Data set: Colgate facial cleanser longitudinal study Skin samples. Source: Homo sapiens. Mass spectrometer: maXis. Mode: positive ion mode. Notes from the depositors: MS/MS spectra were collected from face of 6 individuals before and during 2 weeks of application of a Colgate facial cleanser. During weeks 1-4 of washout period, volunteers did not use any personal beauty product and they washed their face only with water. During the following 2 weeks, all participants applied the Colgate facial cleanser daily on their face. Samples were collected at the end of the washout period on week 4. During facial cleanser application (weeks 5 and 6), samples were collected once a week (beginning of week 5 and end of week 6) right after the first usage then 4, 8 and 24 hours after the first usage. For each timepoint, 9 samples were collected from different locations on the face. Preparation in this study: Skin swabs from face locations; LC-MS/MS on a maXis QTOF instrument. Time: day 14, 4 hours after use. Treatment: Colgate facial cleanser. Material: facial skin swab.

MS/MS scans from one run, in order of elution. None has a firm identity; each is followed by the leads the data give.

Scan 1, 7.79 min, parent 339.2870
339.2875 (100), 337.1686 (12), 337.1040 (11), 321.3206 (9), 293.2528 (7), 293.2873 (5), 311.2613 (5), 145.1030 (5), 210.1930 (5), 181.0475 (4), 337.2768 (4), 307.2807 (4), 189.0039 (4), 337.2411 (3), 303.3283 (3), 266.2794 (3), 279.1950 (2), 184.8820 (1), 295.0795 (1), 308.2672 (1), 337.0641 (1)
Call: Ion formula probably C21H39O3+. A better scan would help confirm this.

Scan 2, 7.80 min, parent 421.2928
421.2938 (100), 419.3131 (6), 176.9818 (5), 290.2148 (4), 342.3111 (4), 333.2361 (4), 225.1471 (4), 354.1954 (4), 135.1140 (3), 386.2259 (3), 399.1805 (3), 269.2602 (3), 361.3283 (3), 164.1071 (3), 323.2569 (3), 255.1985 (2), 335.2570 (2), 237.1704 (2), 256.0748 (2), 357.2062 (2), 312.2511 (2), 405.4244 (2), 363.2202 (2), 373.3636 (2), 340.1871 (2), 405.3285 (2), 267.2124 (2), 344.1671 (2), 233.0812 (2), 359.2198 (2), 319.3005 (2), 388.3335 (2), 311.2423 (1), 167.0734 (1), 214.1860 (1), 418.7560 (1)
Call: Ion formula probably C23H42NaO5+. This ion alone may not settle the call.

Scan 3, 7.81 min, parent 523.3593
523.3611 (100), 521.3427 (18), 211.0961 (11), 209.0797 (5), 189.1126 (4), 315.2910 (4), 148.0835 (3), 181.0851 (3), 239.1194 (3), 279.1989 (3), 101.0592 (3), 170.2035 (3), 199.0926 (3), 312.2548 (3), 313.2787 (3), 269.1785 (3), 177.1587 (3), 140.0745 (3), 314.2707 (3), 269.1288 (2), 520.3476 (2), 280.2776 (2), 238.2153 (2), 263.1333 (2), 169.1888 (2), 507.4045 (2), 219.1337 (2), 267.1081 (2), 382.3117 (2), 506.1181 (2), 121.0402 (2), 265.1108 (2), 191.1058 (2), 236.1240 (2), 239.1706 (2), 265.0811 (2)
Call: Ion formula C28H52NaO7+; adduct and structure open. A better scan would help confirm this.

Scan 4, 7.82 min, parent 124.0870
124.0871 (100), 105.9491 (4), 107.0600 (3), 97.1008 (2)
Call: Ion formula C6H10N3+; adduct and structure open. A better scan would help confirm this.

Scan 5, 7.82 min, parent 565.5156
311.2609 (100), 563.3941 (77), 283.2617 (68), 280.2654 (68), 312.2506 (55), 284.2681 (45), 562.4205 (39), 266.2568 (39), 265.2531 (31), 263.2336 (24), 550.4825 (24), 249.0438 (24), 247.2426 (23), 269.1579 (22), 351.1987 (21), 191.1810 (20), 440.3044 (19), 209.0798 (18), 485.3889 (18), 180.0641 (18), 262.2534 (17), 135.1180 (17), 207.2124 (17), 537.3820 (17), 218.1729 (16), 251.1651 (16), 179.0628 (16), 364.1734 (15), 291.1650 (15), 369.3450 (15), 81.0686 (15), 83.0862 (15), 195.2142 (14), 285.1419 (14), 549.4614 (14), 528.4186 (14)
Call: Ion formula C36H69O4+; adduct and structure open. A better scan would help confirm this. Some main peaks are unassigned, so the spectrum may be mixed.

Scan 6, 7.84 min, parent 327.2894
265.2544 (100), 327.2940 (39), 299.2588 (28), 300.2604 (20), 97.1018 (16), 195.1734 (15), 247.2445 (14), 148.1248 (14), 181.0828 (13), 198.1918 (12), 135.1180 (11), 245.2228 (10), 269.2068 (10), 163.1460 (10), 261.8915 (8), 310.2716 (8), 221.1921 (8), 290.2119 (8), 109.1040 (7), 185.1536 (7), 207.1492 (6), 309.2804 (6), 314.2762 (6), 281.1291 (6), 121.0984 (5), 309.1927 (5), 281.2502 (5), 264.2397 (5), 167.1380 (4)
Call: Ion C20H39O3+, likely [M+H]+ of C20H38O3; structure open.

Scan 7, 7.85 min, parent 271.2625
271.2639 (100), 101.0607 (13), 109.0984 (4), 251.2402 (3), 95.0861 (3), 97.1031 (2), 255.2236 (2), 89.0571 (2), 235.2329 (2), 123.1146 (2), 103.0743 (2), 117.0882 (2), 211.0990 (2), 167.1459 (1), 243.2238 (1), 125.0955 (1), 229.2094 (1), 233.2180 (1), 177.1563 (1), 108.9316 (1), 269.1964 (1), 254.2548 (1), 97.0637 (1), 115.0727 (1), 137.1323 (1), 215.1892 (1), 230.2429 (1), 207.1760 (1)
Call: Ion C17H35O2+, likely [M+H]+ of C17H34O2; structure open.

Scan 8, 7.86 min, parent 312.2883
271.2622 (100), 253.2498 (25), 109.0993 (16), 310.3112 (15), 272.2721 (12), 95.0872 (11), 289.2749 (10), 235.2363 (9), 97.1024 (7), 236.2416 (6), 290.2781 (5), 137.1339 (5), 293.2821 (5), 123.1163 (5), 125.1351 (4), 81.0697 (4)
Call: Ion formula C19H38NO2+; adduct and structure open. A better scan would help confirm this. Confidence 0.93.
Fragment ions: 81.0697: C6H9+; 123.1163: C9H15+; 253.2498: C17H33O+ loss of C2H5NO; 271.2622: C17H35O2+ loss of C2H3N

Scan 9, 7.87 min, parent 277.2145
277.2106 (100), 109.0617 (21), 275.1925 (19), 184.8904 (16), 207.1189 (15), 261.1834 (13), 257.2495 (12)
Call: Ion formula C16H30NaO2+; adduct and structure open. This ion alone may not settle the call.

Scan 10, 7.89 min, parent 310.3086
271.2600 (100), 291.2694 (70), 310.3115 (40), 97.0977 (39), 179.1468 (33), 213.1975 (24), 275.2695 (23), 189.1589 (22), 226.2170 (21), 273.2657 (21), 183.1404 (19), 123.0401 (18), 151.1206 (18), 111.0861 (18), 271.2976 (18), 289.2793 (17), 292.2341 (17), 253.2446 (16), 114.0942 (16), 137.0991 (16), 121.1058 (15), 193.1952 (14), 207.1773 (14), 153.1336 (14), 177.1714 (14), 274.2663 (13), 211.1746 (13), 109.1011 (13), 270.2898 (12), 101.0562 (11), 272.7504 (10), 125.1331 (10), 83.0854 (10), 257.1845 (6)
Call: Ion formula probably C20H40NO+. A better scan would help confirm this. Some main peaks are unassigned, so the spectrum may be mixed.

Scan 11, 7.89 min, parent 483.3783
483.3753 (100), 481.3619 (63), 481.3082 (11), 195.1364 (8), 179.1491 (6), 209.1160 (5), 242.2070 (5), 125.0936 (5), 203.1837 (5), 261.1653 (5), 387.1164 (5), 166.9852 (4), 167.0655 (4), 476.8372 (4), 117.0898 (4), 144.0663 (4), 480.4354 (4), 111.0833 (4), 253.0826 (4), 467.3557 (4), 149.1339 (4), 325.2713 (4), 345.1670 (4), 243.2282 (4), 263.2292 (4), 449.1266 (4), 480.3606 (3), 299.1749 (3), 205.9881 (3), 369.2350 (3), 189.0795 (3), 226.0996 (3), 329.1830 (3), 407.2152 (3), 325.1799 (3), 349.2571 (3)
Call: Ion formula probably C30H52NaO3+. A better scan would help confirm this.

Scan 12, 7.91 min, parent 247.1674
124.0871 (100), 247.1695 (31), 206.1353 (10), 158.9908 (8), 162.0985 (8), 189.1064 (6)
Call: Ion formula C12H19N6+; adduct and structure open. A better scan would help confirm this. Confidence 0.93.
Fragment ions: 124.0871: C6H10N3+

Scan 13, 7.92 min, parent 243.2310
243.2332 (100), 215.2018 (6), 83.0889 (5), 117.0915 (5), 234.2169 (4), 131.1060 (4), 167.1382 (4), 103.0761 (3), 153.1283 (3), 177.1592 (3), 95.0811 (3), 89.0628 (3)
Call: Ion C15H31O2+, likely [M+H]+ of C15H30O2; structure open.

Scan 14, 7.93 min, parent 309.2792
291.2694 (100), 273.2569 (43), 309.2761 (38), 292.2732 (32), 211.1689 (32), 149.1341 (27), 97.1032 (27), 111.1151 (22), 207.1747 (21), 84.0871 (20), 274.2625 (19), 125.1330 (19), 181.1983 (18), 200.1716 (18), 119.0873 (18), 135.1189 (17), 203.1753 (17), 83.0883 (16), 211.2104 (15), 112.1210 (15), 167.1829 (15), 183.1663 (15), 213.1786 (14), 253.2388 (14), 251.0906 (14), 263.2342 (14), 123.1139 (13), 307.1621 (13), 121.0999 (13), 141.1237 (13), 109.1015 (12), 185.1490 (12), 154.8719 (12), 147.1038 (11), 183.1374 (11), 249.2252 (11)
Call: Ion formula C20H37O2+; adduct and structure open. Some main peaks are unassigned, so the spectrum may be mixed.

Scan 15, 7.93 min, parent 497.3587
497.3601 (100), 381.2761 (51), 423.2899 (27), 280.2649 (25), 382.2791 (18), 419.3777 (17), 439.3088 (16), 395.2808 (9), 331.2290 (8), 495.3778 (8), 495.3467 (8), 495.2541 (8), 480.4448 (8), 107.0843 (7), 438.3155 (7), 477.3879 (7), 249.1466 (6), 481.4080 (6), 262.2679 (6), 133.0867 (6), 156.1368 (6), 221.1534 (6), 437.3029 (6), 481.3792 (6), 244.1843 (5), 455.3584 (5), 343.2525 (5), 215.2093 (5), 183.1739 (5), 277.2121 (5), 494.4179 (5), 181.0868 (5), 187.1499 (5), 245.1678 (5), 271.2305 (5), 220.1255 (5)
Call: Ion formula probably C30H50NaO4+.

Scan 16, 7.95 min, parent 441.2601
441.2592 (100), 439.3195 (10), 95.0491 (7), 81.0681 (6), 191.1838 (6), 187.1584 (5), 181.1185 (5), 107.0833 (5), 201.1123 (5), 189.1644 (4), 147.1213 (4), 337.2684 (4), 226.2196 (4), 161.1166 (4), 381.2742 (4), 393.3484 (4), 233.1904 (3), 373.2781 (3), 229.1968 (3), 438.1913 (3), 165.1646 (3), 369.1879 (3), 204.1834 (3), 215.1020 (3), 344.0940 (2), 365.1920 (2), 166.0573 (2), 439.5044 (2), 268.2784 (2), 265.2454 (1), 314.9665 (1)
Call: Ion formula probably C27H37O5+. A better scan would help confirm this.
